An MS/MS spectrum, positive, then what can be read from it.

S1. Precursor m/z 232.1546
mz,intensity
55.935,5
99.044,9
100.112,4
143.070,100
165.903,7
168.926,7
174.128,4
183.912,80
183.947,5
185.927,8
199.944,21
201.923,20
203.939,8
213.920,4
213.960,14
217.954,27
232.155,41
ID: Best ion formula, uncertain: C11H22NO4+. Some main peaks are unassigned, so the spectrum may be mixed. The spectrum may be mixed. Retention time: 246 s. CE 32.

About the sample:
Sample origin: Homo sapiens
MS platform: Thermo Q Exactive HF-X Orbitrap
Run type: standard
Material: NIST SRM 1950 blood plasma
Sample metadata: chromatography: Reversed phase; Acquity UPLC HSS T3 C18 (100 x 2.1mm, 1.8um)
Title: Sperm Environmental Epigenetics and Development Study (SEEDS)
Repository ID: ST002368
